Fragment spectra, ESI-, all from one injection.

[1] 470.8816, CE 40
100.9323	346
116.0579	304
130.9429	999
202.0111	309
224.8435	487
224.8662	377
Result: Reads as inorganic or metal-containing ion. Confidence 0.65. The spectrum may be mixed. Eluted at 582 s.

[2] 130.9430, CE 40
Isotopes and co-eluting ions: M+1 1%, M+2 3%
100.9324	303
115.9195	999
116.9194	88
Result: Reads as inorganic or metal-containing ion. Confidence 0.80. Eluted at 582 s.

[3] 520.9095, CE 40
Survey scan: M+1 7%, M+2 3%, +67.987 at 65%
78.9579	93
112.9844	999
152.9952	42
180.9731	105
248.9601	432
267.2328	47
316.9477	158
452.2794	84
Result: Reads as inorganic or metal-containing ion. Confidence 0.80. Eluted at 582 s.

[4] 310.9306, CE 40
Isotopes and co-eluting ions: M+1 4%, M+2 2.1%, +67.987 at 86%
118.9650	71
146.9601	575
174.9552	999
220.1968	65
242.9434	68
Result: Reads as inorganic or metal-containing ion. Confidence 0.80. Eluted at 583 s.

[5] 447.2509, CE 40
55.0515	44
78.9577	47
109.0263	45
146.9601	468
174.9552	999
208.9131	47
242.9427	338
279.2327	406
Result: Ion C22H40O7P-, likely [M-H]- of C22H41O7P; structure open. Much of the strong signal is not assigned to this ion. The spectrum may be mixed. Eluted at 583 s.

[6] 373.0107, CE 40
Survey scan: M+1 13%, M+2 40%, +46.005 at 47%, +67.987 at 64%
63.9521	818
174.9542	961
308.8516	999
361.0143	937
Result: Reads as inorganic or metal-containing ion. Confidence 0.65. Eluted at 583 s.

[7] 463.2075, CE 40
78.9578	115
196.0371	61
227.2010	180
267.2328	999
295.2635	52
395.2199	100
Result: Ion C19H37NaO9P-, likely [M-H+HCOONa]- of C18H37O7P; structure open. Another ion of the same compound would help confirm this. Confidence 0.75. The spectrum may be mixed. Eluted at 583 s.
Peak formulas, by exact mass: 78.9578 = O3P- | 227.2010 = C14H27O2- | 267.2328 = C17H31O2- | 395.2199 = C18H36O7P- (CHNaO2 lost)

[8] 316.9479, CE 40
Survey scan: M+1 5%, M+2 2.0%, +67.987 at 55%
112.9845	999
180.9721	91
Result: Likely salt cluster ion: C5HO6F6Na2-. Confidence 0.95. Eluted at 583 s.

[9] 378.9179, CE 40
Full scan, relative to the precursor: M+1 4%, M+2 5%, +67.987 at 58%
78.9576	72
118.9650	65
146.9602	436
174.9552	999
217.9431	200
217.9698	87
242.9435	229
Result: Reads as inorganic or metal-containing ion. Confidence 0.80. Eluted at 583 s.

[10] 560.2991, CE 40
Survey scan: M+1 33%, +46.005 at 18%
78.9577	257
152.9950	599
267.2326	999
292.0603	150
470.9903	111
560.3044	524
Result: Formula candidates: C27H47NO9P- (score 0.50, explains 89%). Eluted at 583 s.

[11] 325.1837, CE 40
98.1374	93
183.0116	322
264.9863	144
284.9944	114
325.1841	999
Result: Composition C18H29O3S-; not identified further. A better scan would help confirm this. The spectrum may be mixed. Eluted at 583 s.

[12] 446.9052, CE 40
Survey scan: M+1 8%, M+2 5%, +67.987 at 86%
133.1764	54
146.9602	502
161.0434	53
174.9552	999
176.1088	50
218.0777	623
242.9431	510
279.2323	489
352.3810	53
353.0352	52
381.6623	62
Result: Reads as inorganic or metal-containing ion. Confidence 0.80. Eluted at 584 s.

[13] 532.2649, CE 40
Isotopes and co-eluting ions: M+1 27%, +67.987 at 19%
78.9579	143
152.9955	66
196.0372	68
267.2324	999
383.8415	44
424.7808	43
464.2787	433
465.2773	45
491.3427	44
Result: Tentative composition C25H43NO9P-. Another ion of the same compound would help confirm this. Confidence 0.68. Eluted at 584 s.
Peak formulas, by exact mass: 78.9579 = O3P- | 152.9955 = C3H6O5P- | 267.2324 = C17H31O2-

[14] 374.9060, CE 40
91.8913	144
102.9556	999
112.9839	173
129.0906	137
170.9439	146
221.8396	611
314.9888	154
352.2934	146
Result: Reads as inorganic or metal-containing ion. Confidence 0.65. The spectrum may be mixed. Eluted at 584 s.

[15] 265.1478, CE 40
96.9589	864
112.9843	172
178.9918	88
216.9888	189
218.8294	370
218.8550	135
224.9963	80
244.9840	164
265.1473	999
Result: [M-H]- of C12H26O4S; probably Dodecyl sulfate, CCCCCCCCCCCCOS(=O)(=O)O or a near isomer. The spectrum may be mixed. Eluted at 584 s.

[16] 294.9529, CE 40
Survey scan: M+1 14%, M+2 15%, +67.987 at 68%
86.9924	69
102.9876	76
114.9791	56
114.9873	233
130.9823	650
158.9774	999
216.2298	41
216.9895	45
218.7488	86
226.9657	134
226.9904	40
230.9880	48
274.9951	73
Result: Reads as inorganic or metal-containing ion. Confidence 0.80. Eluted at 584 s.

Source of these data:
Organism: Edwardsiella tarda
Acquired on: Agilent 6470A
This injection: time: 5 h; medium: M9 minimal medium; material: Bacterial cells; strain: ATCC 15947; treatment: exogenous L-arginine; sample source: Wild-type
Title: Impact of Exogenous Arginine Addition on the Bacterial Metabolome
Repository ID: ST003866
